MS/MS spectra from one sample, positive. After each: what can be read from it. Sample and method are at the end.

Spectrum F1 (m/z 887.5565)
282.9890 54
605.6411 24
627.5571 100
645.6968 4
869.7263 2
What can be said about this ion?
Probably PI 38:4, C47H83O13P, as [M+H]+. This scan alone may not settle the call. Retention time: 5157 s.

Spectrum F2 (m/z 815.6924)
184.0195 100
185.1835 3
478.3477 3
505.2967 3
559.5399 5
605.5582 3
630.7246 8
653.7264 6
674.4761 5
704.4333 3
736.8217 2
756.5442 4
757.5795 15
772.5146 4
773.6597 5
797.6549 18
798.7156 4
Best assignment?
Tentative composition C47H96N2O6P+. This scan alone may not settle the call. Retention time: 5130 s.

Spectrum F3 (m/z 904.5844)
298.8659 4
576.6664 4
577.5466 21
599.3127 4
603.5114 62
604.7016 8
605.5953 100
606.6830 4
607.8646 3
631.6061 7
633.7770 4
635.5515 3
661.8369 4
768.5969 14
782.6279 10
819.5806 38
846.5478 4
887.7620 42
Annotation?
Tentatively the lipid PI 38:4 (C47H83O13P, [M+NH4]+). Retention time: 5156 s.
Peaks:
768.5969 C44H82NO9+ (C3H5O4P lost)
605.5953 C44H77+

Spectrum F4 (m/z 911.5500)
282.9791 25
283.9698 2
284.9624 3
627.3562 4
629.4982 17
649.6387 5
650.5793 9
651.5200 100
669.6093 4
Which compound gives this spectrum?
Tentatively the lipid PI 40:6 (C49H83O13P, [M+H]+). This scan alone may not settle the call. Retention time: 5128 s.
Peaks:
627.3562 C33H56O9P+

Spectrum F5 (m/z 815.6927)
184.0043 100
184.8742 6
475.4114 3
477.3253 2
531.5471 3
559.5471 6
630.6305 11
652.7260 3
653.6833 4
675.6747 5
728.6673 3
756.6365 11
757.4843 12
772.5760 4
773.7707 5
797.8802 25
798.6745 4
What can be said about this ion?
Tentative composition C47H96N2O6P+. This scan alone may not settle the call. Retention time: 5051 s.

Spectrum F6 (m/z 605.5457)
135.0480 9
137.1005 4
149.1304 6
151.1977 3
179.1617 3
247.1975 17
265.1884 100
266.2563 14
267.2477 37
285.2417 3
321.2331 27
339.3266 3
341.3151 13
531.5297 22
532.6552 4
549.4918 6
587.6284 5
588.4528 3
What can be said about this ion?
Tentative composition C39H73O4+. This scan alone may not settle the call. Retention time: 5143 s.

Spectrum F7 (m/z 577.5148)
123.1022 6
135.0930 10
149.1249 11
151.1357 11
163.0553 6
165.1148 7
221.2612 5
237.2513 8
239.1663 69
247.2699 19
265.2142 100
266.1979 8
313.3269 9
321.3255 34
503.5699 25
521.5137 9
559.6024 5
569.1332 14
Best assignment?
Tentative composition C37H69O4+. This scan alone may not settle the call. Retention time: 5165 s.

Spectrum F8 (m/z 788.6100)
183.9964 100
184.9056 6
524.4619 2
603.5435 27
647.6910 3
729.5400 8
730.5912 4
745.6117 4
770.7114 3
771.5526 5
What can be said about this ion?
Tentative composition C44H87NO8P+. This scan alone may not settle the call. Retention time: 5070 s.

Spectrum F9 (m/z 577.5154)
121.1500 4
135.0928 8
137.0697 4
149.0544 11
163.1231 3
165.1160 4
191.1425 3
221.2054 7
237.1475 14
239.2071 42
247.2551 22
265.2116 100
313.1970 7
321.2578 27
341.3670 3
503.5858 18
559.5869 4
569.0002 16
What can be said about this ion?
Ion formula C37H69O4+; adduct and structure open. This scan alone may not settle the call. Retention time: 5100 s.

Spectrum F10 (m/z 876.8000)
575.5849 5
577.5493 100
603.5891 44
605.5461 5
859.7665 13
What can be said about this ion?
Tentative composition C55H106NO6+. Retention time: 5060 s.
Peaks:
859.7665 C55H103O6+ (NH3 lost)
605.5461 C39H73O4+
577.5493 C38H73O3+

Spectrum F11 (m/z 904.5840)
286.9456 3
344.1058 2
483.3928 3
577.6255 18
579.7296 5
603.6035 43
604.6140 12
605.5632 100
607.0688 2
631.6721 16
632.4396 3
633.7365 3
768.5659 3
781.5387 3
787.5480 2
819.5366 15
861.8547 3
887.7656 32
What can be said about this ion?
Tentatively the lipid PI 38:4 (C47H83O13P, [M+NH4]+). This scan alone may not settle the call. Retention time: 5089 s.
Peaks:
819.5366 C43H80O12P+ (C4H7NO lost)
631.6721 C44H87O+
577.6255 C40H81O+

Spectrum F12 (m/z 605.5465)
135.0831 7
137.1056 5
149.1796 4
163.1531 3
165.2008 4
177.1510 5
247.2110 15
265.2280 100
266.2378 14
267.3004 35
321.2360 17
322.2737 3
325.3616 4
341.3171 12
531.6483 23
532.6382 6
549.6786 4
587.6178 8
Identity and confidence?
Tentative composition C39H73O4+. This scan alone may not settle the call. Retention time: 5079 s.

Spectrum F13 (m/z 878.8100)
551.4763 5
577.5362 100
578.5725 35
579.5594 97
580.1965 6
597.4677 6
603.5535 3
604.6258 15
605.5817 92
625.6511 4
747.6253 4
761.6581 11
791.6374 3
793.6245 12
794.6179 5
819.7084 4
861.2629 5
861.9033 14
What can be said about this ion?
Ion formula C55H108NO6+; adduct and structure open. Class: Glycerolipids. This scan alone may not settle the call. Retention time: 5140 s.
Peaks:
605.5817 C40H77O3+

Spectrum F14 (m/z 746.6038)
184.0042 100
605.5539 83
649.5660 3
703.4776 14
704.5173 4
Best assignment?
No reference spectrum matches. Ranked ion formulas (unconfirmed): C42H85NO7P+, score 0.53; C49H80NO4+, score 0.08. The first would be C42H84NO7P as [M+H]+. Retention time: 5168 s.

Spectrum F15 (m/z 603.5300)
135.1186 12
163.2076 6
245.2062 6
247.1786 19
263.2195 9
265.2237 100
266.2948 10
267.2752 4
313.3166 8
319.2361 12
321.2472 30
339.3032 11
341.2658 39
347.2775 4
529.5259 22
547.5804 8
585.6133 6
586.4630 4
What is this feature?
Tentative composition C39H71O4+. This scan alone may not settle the call. Retention time: 5094 s.

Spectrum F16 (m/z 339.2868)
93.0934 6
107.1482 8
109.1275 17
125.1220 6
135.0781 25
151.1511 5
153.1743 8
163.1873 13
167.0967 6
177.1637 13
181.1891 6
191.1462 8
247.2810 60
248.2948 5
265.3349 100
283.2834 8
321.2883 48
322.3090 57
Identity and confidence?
Ion formula C21H39O3+; adduct and structure open. This scan alone may not settle the call. Some main peaks are unassigned, so the spectrum may be mixed. Retention time: 5049 s.

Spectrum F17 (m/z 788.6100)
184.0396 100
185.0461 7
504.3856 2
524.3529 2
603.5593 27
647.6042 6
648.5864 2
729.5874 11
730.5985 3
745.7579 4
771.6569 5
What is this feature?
Tentative composition C44H87NO8P+. This scan alone may not settle the call. Retention time: 5134 s.
Peaks:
647.6042 C39H84O4P+ (C5H3NO4 lost)
184.0396 C11H6NO2+

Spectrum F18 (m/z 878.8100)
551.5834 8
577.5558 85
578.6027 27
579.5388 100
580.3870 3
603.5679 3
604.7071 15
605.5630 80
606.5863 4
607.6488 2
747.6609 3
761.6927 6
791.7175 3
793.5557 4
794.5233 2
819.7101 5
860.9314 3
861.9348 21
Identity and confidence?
Tentative composition C55H108NO6+. Retention time: 5063 s.
Peaks:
761.6927 C49H93O5+ (C6H15NO lost)
579.5388 C37H71O4+
577.5558 C38H73O3+

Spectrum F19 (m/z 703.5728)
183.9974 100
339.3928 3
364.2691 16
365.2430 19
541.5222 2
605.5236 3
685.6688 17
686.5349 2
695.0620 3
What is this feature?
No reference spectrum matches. Ranked ion formulas (unconfirmed): C39H80N2O6P+, score 0.08. Retention time: 5105 s.

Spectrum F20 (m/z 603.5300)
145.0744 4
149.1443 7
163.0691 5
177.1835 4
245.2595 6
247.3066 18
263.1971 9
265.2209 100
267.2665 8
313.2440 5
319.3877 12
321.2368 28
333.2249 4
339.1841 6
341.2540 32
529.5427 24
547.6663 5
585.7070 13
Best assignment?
Tentative composition C39H71O4+. This scan alone may not settle the call. Some main peaks are unassigned, so the spectrum may be mixed. Retention time: 5159 s.

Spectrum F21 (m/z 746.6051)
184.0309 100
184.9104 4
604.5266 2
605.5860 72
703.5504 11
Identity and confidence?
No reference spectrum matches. Ranked ion formulas (unconfirmed): C42H85NO7P+, score 0.33; C49H80NO4+, score 0.10. Neutral losses: C2H8NO4P to 605.5860. Retention time: 5103 s.

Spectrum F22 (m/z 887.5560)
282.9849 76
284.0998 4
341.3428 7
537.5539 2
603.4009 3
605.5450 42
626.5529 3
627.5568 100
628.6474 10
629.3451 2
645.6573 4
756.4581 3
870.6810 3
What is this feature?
Tentatively the lipid PI 38:4 (C47H83O13P, [M+H]+). This scan alone may not settle the call. Retention time: 5093 s.
Peaks:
341.3428 C22H45O2+

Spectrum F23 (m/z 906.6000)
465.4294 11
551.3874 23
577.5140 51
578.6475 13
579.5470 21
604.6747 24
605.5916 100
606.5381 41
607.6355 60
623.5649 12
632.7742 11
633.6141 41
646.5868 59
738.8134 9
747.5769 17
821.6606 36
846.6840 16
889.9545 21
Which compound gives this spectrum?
Tentative composition C47H89NO13P+. This ion alone may not settle the call. Retention time: 5173 s.
Peaks:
747.5769 C45H79O8+ (C2H10NO5P lost)
623.5649 C39H75O5+
607.6355 C41H83O2+
604.6747 C42H86N+
579.5470 C41H71O+
465.4294 C30H57O3+

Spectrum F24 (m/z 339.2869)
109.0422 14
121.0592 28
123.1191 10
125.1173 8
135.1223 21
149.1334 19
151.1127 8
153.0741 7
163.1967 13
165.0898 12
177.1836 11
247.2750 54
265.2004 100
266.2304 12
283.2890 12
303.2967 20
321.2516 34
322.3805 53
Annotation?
Ion formula C21H39O3+; adduct and structure open. This scan alone may not settle the call. Some main peaks are unassigned, so the spectrum may be mixed. Retention time: 5114 s.

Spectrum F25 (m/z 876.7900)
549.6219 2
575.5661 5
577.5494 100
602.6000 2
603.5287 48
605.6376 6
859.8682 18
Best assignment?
Tentative composition C55H106NO6+. Retention time: 5125 s.
Peaks:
603.5287 C39H71O4+
577.5494 C38H73O3+

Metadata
Organism: Homo sapiens
MS platform: LTQ Orbitrap Velos
Preparation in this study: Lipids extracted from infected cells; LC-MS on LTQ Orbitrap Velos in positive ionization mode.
Sample: treatment: icSARS-CoV infection; time: 60 h post-infection; method: lipidomics, positive ionization, LTQ Orbitrap Velos; strain: 2B4; dose: MOI 5; material: cells
Title: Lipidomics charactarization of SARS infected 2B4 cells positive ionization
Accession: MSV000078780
